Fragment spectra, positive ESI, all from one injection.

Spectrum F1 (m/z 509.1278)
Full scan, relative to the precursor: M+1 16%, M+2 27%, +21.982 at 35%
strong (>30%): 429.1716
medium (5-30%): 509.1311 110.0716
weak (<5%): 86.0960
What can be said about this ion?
Mass differences fit SO3 to 429.1716. By mass alone: 110.0716 C5H8N3+. Formula: undetermined. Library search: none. Retention time: 6.3 min. Energy setting: 32.

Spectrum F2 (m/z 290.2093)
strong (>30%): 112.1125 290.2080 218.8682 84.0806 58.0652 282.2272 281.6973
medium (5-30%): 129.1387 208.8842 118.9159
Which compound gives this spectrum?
By mass alone: 129.1387 C7H17N2+, 112.1125 C7H14N+, 84.0806 C5H10N+, 58.0652 C3H8N+. Possible markers: 84.0806 (lysine or pipecolate immonium). Formula: undetermined. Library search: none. The spectrum may be mixed. Retention time: 6.3 min. Energy setting: 32.

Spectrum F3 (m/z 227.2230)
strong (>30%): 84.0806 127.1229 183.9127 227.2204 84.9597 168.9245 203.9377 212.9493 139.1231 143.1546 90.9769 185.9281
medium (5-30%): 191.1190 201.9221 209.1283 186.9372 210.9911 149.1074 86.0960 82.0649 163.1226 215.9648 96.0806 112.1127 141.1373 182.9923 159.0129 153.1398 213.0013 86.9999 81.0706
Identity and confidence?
By mass alone: 143.1546 C8H19N2+, 139.1231 C8H15N2+, 127.1229 C7H15N2+, 112.1127 C7H14N+, 96.0806 C6H10N+, 86.0960 C5H12N+, 84.0806 C5H10N+, 82.0649 C5H8N+. Possible markers: 86.0960 (leucine or isoleucine immonium), 84.0806 (lysine or pipecolate immonium). Formula: undetermined. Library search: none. The spectrum may be mixed. Retention time: 6.3 min. Energy setting: 32.

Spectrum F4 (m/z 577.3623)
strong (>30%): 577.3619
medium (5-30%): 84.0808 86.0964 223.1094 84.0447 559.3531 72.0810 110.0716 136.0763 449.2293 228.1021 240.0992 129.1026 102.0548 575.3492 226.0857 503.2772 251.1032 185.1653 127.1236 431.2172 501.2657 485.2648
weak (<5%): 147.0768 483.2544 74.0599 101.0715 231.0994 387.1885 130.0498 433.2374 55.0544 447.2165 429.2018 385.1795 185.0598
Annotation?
Mass differences fit H2O to 559.3531. By mass alone: 147.0768 C5H11N2O3+, 136.0763 C8H10NO+, 130.0498 C5H8NO3+, 129.1026 C6H13N2O+, 127.1236 C7H15N2+, 110.0716 C5H8N3+, 102.0548 C4H8NO2+, 101.0715 C4H9N2O+, 86.0964 C5H12N+, 84.0808 C5H10N+, 84.0447 C4H6NO+, 74.0599 C3H8NO+, 72.0810 C4H10N+, 55.0544 C4H7+. Possible markers: 136.0763 (tyrosine immonium), 110.0716 (histidine immonium), 86.0964 (leucine or isoleucine immonium). Formula: undetermined. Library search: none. The spectrum may be mixed. Retention time: 6.3 min. Energy setting: 32.

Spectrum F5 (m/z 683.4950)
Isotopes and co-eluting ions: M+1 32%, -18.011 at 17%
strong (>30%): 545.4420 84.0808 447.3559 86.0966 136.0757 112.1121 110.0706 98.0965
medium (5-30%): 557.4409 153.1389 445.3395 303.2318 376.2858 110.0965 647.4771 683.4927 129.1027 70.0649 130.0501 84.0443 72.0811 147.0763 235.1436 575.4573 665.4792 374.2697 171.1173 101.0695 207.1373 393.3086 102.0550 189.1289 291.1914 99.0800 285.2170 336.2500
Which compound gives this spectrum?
By mass alone: 171.1173 C13H15+, 153.1389 C9H17N2+, 147.0763 C5H11N2O3+, 136.0757 C8H10NO+, 130.0501 C5H8NO3+, 129.1027 C6H13N2O+, 112.1121 C7H14N+, 110.0965 C7H12N+, 102.0550 C4H8NO2+, 99.0800 C6H11O+, 98.0965 C6H12N+, 86.0966 C5H12N+, 84.0808 C5H10N+, 84.0443 C4H6NO+, 72.0811 C4H10N+, 70.0649 C4H8N+. Possible markers: 136.0757 (tyrosine immonium), 86.0966 (leucine or isoleucine immonium), 84.0808 (lysine or pipecolate immonium). Ranked ion formulas (unconfirmed): C36H67N4O8+ (score 0.40, explains 91%). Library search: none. Retention time: 6.3 min. Energy setting: 32.

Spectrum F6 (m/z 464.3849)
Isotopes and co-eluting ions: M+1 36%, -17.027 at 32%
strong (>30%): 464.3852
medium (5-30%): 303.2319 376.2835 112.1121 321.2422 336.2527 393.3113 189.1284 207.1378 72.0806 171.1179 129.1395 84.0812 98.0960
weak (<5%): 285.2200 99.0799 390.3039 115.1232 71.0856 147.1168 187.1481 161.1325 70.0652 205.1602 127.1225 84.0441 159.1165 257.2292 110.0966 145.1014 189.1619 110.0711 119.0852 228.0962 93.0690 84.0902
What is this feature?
By mass alone: 161.1325 C12H17+, 159.1165 C12H15+, 147.1168 C11H15+, 145.1014 C11H13+, 119.0852 C9H11+, 115.1232 C6H15N2+, 112.1121 C7H14N+, 110.0966 C7H12N+, 110.0711 C5H8N3+, 98.0960 C6H12N+, 84.0812 C5H10N+, 84.0441 C4H6NO+, 72.0806 C4H10N+, 71.0856 C5H11+, 70.0652 C4H8N+. Possible markers: 84.0812 (lysine or pipecolate immonium). Formula: undetermined. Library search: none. Retention time: 6.3 min. Energy setting: 32.

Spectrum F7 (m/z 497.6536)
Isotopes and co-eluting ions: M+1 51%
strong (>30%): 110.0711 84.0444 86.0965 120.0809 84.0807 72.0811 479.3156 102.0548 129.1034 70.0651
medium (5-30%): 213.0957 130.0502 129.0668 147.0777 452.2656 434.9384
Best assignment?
By mass alone: 130.0502 C5H8NO3+, 120.0809 C8H10N+, 110.0711 C5H8N3+, 102.0548 C4H8NO2+, 86.0965 C5H12N+, 84.0807 C5H10N+, 84.0444 C4H6NO+, 72.0811 C4H10N+, 70.0651 C4H8N+. Possible markers: 120.0809 (phenylalanine immonium), 110.0711 (histidine immonium), 86.0965 (leucine or isoleucine immonium). Formula: undetermined. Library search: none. Retention time: 6.3 min. Energy setting: 32.

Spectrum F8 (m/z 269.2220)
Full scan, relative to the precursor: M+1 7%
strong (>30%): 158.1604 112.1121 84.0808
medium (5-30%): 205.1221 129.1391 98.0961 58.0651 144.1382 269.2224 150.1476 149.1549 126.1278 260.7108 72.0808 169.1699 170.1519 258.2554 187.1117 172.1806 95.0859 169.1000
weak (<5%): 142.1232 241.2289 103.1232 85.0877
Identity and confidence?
By mass alone: 169.1699 C10H21N2+, 144.1382 C8H18NO+, 129.1391 C7H17N2+, 126.1278 C8H16N+, 112.1121 C7H14N+, 98.0961 C6H12N+, 95.0859 C7H11+, 84.0808 C5H10N+, 72.0808 C4H10N+, 58.0651 C3H8N+. Possible markers: 84.0808 (lysine or pipecolate immonium). Formula: undetermined. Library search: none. Retention time: 6.3 min. Energy setting: 32.

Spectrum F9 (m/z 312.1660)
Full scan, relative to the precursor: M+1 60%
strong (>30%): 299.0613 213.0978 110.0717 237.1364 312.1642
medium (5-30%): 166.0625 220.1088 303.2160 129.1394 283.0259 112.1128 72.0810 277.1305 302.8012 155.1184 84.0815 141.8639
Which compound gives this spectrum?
By mass alone: 155.1184 C8H15N2O+, 110.0717 C5H8N3+, 72.0810 C4H10N+. Possible markers: 110.0717 (histidine immonium). Formula: undetermined. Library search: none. Retention time: 6.3 min. Energy setting: 32.

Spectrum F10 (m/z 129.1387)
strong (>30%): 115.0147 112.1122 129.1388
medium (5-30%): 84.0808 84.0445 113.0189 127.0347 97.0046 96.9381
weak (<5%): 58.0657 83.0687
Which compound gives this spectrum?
Ion formula C7H17N2+; adduct and structure open. May be an in-source fragment. Much of the strong signal is not assigned to this ion. The spectrum may be mixed. Retention time: 6.3 min. Energy setting: 32.

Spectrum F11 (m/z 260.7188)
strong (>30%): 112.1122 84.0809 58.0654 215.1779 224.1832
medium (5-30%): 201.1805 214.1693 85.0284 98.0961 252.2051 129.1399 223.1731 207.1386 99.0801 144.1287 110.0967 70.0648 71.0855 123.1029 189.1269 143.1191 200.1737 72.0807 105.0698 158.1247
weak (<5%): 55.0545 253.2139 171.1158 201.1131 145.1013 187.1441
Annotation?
By mass alone: 58.0654 C3H8N+. Formula: undetermined. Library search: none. The spectrum may be mixed. Retention time: 6.3 min. Energy setting: 32.

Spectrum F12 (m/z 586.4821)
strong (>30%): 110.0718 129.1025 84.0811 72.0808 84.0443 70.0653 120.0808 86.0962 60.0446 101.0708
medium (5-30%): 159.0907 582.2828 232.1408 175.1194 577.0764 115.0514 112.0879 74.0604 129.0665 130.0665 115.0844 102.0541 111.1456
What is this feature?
By mass alone: 129.1025 C6H13N2O+, 129.0665 C5H9N2O2+, 120.0808 C8H10N+, 110.0718 C5H8N3+, 101.0708 C4H9N2O+, 86.0962 C5H12N+, 84.0811 C5H10N+, 84.0443 C4H6NO+, 74.0604 C3H8NO+, 72.0808 C4H10N+, 70.0653 C4H8N+, 60.0446 C2H6NO+. Possible markers: 120.0808 (phenylalanine immonium), 110.0718 (histidine immonium), 86.0962 (leucine or isoleucine immonium). Formula: undetermined. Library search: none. The spectrum may be mixed. Retention time: 6.4 min. Energy setting: 32.

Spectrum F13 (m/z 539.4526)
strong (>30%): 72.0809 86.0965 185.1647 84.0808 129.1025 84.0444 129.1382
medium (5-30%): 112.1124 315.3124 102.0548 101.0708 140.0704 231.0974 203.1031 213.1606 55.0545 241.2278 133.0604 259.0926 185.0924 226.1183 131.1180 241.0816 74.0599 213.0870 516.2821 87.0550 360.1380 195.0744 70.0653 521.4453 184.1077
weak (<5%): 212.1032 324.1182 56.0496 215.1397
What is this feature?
Ranked ion formulas (unconfirmed): C30H59N4O4+ (score 0.81, explains 88%). The first would be C30H58N4O4 as [M+H]+. Assuming C30H59N4O4+: fragment formulas: 315.3124 C17H39N4O+, 241.2278 C14H29N2O+, 226.1183 C10H16N3O3+, 215.1397 C10H19N2O3+, 213.1606 C11H21N2O2+, 213.0870 C9H13N2O4+, 212.1032 C9H14N3O3+, 203.1031 C8H15N2O4+, 185.1647 C10H21N2O+, 185.0924 C8H13N2O3+, 184.1077 C8H14N3O2+, 140.0704 C7H10NO2+, 133.0604 C4H9N2O3+, 131.1180 C6H15N2O+, 129.1382 C7H17N2+, 129.1025 C6H13N2O+, 112.1124 C7H14N+, 102.0548 C4H8NO2+, 101.0708 C4H9N2O+, 87.0550 C3H7N2O+, 86.0965 C5H12N+, 84.0808 C5H10N+, 84.0444 C4H6NO+, 74.0599 C3H8NO+, 72.0809 C4H10N+, 70.0653 C4H8N+, 56.0496 C3H6N+, 55.0545 C4H7+. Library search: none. The spectrum may be mixed. Retention time: 6.4 min. Energy setting: 32.

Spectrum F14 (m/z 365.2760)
strong (>30%): 347.1527 129.1394 [C7H17N2+] 112.1124 [C7H14N+] 84.0807 [C5H10N+]
medium (5-30%): 329.2526 227.2252 239.2213 293.2355 336.9293 307.0995 218.7454
What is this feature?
C16H37N4O5+; most likely C16H36N4O5 as [M+H]+. No structure assigned. Class: Organooxygen compounds. This scan alone may not settle the call. The spectrum may be mixed. Retention time: 6.4 min. Energy setting: 32.

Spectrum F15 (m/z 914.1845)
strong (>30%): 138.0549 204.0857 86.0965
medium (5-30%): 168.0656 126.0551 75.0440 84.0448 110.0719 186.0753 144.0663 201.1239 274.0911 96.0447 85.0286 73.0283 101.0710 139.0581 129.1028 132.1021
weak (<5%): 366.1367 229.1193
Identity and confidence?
By mass alone: 168.0656 C8H10NO3+, 138.0549 C7H8NO2+, 132.1021 C6H14NO2+, 129.1028 C6H13N2O+, 126.0551 C6H8NO2+, 110.0719 C5H8N3+, 101.0710 C4H9N2O+, 96.0447 C5H6NO+, 86.0965 C5H12N+, 85.0286 C4H5O2+, 84.0448 C4H6NO+, 75.0440 C3H7O2+, 73.0283 C3H5O2+. Possible markers: 110.0719 (histidine immonium), 86.0965 (leucine or isoleucine immonium), 84.0448 (glutamate or glutamine fragment). Formula: undetermined. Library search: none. The spectrum may be mixed. Retention time: 6.4 min. Energy setting: 32.

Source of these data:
Source: Homo sapiens
MS platform: Thermo Q Exactive HF-X Orbitrap
Preparation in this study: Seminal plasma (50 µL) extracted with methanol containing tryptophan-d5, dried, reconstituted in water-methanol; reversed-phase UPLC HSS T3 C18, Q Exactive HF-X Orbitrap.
Clinical group: low semen quality
Material: seminal plasma
Birth outcome: Not-live birth
Sample: seminal quality: LSQ; chromatography: Reversed phase; Acquity UPLC HSS T3 C18 (100 x 2.1mm, 1.8um)
Study: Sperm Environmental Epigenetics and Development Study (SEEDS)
